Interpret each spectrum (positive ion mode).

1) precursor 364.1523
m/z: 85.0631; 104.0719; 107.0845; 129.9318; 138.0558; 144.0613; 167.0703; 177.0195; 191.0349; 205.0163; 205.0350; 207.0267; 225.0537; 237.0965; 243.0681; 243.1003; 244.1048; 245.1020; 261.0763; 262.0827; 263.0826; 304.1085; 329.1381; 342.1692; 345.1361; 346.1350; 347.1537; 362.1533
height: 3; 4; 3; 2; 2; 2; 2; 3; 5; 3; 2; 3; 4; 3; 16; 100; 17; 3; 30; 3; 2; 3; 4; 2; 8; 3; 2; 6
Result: Best ion formula, uncertain: C20H23NNaO4+. A better scan would help confirm this. tR 4.5 min.
Peaks:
- m/z 261.0763 C15H12NNaO2+•
- m/z 243.1003 C15H15O3+

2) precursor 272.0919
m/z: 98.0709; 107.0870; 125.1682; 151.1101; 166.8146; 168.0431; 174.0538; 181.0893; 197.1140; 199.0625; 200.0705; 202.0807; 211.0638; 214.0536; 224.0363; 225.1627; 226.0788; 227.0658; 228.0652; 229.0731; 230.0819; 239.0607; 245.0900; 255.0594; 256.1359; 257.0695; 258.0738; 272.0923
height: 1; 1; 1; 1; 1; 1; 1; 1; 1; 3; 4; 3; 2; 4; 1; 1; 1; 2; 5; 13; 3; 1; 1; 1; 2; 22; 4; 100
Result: The ion is C15H14NO4+. A better scan would help confirm this. tR 4.5 min.

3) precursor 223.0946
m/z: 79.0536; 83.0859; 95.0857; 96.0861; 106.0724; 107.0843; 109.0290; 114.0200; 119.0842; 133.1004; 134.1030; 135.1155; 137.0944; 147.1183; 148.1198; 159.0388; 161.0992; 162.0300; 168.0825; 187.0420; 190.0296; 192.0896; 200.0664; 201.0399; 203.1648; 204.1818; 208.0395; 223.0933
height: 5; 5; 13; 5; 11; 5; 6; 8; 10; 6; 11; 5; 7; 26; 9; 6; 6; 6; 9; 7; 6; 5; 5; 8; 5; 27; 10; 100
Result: Best ion formula, uncertain: C10H16NaO4+. This ion alone may not settle the call. tR 4.5 min.

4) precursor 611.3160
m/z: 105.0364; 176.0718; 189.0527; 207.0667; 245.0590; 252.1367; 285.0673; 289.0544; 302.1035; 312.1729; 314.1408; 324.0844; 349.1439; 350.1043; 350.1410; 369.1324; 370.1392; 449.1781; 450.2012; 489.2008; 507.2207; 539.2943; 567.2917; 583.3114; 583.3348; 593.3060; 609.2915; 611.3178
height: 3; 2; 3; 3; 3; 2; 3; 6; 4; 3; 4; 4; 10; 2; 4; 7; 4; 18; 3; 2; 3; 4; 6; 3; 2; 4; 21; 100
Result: Ion C29H44N6NaO7+, likely [M+Na]+ of C29H44N6O7; structure open. Class: Carboxylic acids and derivatives. This ion alone may not settle the call. tR 4.5 min.
Peaks:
- m/z 611.3178 C29H44N6NaO7+ (precursor)
- m/z 593.3060 C29H42N6NaO6+
- m/z 539.2943 C26H40N6NaO5+
- m/z 507.2207 C25H32N4NaO6+
- m/z 370.1392 C19H20N3O5+
- m/z 314.1408 C19H16N5+
- m/z 312.1729 C21H23NNa+
- m/z 289.0544 C10H10N4NaO5+
- m/z 245.0590 C17H9O2+
- m/z 207.0667 C12H7N4+

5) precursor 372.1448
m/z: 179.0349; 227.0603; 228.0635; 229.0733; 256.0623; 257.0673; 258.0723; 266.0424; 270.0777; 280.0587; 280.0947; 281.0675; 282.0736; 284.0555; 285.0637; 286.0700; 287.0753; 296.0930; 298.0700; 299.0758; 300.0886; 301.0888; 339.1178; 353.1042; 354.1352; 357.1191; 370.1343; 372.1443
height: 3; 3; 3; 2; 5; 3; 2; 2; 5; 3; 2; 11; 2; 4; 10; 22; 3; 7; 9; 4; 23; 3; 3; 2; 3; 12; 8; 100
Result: Ion C20H22NO6+, likely [M+H]+ of C20H21NO6; structure open. tR 4.5 min.

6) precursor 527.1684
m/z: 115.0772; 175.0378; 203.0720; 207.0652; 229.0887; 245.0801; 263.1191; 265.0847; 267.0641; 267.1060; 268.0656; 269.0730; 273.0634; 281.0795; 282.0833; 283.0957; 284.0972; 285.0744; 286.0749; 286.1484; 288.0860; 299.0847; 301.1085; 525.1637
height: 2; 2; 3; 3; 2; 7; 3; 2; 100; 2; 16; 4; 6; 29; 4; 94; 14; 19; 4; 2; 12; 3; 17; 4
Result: Ion C29H28NaO8+, likely [M+Na]+ of C29H28O8; structure open. tR 4.5 min.
Peaks:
- m/z 283.0957 C17H15O4+
- m/z 267.0641 C16H11O4+
- m/z 245.0801 C14H13O4+

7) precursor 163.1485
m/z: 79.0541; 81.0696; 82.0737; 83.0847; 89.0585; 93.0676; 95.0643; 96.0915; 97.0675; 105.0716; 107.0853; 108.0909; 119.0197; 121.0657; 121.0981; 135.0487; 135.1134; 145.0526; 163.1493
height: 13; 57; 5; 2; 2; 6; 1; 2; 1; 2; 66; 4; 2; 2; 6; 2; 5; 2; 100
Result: The ion is C12H19+. A better scan would help confirm this. tR 4.5 min.
Peaks:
- m/z 163.1493 C12H19+ (precursor)
- m/z 107.0853 C8H11+
- m/z 81.0696 C6H9+
- m/z 79.0541 C6H7+

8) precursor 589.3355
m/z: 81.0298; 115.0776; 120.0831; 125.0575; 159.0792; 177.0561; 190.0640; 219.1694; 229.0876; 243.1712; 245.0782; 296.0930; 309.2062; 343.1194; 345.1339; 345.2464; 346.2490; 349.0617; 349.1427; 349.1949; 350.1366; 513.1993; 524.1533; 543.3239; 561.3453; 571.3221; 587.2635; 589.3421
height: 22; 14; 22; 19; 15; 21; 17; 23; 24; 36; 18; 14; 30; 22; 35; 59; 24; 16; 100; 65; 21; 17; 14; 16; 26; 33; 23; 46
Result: Ion C29H45N6O7+, likely [M+H]+ of C29H44N6O7; structure open. Class: Carboxylic acids and derivatives. A better scan would help confirm this. tR 4.5 min.
Peaks:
- m/z 571.3221 C29H43N6O6+
- m/z 350.1366 C18H22O7+•
- m/z 345.2464 C25H31N+•
- m/z 345.1339 C19H21O6+
- m/z 245.0782 C10H9N6O2+
- m/z 243.1712 C12H23N2O3+
- m/z 229.0876 C17H11N+•
- m/z 219.1694 C10H23N2O3+
- m/z 159.0792 C9H9N3+•

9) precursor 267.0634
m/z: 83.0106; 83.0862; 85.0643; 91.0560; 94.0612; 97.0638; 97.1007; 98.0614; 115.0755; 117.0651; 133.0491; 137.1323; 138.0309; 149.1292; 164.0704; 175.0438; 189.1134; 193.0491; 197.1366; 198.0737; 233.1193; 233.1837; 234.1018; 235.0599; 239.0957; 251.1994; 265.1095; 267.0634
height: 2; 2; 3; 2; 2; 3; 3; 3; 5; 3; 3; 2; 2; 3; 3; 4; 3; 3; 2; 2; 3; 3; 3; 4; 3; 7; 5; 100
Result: The ion is C14H12NaO4+. This ion alone may not settle the call. tR 4.5 min.

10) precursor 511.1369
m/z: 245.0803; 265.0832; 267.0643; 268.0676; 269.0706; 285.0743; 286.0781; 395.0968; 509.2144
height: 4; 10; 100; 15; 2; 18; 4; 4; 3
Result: Best ion formula, uncertain: C28H24NaO8+. tR 4.5 min.
Peaks:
- m/z 267.0643 C16H11O4+
- m/z 265.0832 C15H14NaO3+

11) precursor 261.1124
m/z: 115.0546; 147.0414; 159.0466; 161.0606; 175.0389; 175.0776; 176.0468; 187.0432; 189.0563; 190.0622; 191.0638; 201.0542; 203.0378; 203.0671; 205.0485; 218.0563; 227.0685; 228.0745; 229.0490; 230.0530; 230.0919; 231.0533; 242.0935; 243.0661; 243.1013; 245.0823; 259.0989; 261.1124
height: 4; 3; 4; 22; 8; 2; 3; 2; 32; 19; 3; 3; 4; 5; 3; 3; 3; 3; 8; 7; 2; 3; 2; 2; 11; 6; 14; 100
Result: The ion is C15H17O4+. A better scan would help confirm this. tR 4.6 min.

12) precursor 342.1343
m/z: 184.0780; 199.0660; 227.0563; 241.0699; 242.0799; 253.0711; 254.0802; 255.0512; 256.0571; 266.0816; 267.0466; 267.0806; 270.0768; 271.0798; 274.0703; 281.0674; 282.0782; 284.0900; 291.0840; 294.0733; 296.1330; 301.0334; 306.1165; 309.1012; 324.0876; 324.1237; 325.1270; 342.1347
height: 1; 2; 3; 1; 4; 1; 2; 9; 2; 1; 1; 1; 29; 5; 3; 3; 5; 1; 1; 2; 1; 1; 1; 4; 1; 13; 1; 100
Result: Ion C19H20NO5+, likely [M+H]+ of C19H19NO5; structure open. tR 4.6 min.
Possible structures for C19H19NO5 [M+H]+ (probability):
- C=C(C)C(O)Cc1c(O)cc2c(c1O)c(=O)c1cccc(O)c1n2C 14%
- Cn1c2ccccc2c(=O)c2c(O)c3c(c(O)c21)OC(C)(C)CC3O 6%
- not listed 80%
Peaks:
- m/z 342.1347 C19H20NO5+ (precursor)
- m/z 324.1237 C19H18NO4+
- m/z 281.0674 C16H11NO4+•
- m/z 274.0703 C14H12NO5+
- m/z 270.0768 C15H12NO4+
- m/z 266.0816 C16H12NO3+
- m/z 254.0802 C15H12NO3+
- m/z 242.0799 C14H12NO3+

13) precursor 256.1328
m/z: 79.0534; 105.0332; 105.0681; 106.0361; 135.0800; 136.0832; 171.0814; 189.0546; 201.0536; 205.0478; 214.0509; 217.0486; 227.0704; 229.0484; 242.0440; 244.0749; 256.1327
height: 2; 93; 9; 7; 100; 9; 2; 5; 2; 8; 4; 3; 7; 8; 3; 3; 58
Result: Best ion formula, uncertain: C16H18NO2+. A better scan would help confirm this. tR 4.6 min.
Peaks:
- m/z 256.1327 C16H18NO2+ (precursor)
- m/z 135.0800 C9H11O+
- m/z 105.0332 C7H5O+

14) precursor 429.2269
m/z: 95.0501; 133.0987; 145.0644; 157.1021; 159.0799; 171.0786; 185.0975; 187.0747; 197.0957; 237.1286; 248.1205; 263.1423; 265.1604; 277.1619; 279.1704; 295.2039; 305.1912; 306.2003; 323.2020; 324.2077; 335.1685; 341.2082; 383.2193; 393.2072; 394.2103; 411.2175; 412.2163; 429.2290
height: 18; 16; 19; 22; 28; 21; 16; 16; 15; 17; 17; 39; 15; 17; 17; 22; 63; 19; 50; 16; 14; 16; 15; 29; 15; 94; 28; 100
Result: Ion C25H33O6+, likely [M+H]+ of C25H32O6; structure open. tR 4.6 min.
Peaks:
- m/z 429.2290 C25H33O6+ (precursor)
- m/z 411.2175 C25H31O5+
- m/z 393.2072 C25H29O4+
- m/z 323.2020 C22H27O2+
- m/z 305.1912 C22H25O+
- m/z 263.1423 C19H19O+
- m/z 248.1205 C18H16O+•
- m/z 197.0957 C14H13O+
- m/z 187.0747 C12H11O2+
- m/z 159.0799 C11H11O+
- m/z 145.0644 C10H9O+
- m/z 95.0501 C6H7O+

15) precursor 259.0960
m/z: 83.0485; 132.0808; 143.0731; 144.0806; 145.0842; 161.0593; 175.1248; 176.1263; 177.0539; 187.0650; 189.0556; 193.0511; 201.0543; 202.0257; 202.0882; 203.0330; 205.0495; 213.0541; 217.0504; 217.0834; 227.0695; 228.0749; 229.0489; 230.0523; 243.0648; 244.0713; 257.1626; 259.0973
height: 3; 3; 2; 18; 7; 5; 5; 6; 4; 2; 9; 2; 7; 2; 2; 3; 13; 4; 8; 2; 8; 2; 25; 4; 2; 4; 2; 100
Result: Ion C15H15O4+, likely [M+H]+ of C15H14O4; structure open. tR 4.7 min.
Possible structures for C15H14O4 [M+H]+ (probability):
- Xanthoxyletin, COc1c2c(cc3oc(=O)ccc13)OC(C)(C)C=C2 24%
- 5-Methoxyseselin, COc1cc2c(c3oc(=O)ccc13)C=CC(C)(C)O2 7%
- not listed 69%
Peaks:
- m/z 259.0973 C15H15O4+ (precursor)
- m/z 243.0648 C14H11O4+
- m/z 229.0489 C13H9O4+
- m/z 227.0695 C14H11O3+
- m/z 217.0504 C12H9O4+
- m/z 213.0541 C13H9O3+
- m/z 205.0495 C11H9O4+
- m/z 203.0330 C11H7O4+
- m/z 201.0543 C12H9O3+
- m/z 177.0539 C10H9O3+
- m/z 161.0593 C10H9O2+
- m/z 83.0485 C5H7O+

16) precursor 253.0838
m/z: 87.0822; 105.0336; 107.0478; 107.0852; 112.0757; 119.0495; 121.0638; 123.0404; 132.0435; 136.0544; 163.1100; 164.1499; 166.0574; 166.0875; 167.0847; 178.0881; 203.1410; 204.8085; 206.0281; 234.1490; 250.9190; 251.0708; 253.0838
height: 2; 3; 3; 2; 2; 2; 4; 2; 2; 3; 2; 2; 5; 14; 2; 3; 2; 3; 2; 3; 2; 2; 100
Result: Best ion formula, uncertain: C14H14NaO3+. This ion alone may not settle the call. tR 4.7 min.

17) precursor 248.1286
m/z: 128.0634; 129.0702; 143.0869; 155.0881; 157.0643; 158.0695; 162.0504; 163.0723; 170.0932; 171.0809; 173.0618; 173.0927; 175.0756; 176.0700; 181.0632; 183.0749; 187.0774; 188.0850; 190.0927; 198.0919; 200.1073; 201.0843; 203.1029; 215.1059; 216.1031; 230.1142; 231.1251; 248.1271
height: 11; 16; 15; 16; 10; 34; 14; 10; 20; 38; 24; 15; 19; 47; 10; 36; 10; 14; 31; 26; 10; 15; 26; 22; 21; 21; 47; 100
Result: The ion is C14H18NO3+. tR 4.8 min.

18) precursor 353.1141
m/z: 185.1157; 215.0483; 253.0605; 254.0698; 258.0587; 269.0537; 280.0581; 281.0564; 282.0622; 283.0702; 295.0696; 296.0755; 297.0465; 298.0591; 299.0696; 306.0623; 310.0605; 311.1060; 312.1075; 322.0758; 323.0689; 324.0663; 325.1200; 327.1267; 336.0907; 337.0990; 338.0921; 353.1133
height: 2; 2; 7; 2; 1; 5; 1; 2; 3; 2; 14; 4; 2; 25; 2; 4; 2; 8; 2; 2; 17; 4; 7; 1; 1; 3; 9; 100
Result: Mass differences fit CO to 325.1200. No confident formula. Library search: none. tR 4.8 min.

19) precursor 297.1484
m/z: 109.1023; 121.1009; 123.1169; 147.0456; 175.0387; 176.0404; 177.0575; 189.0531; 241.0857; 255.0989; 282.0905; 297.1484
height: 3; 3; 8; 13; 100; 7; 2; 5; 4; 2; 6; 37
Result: The ion is C19H21O3+. A better scan would help confirm this. tR 4.8 min.
Peaks:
- m/z 297.1484 C19H21O3+ (precursor)
- m/z 241.0857 C15H13O3+
- m/z 175.0387 C10H7O3+
- m/z 123.1169 C9H15+

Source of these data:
Organism or sample type: Citrus sinensis
MS platform: maXis 4G
Preparation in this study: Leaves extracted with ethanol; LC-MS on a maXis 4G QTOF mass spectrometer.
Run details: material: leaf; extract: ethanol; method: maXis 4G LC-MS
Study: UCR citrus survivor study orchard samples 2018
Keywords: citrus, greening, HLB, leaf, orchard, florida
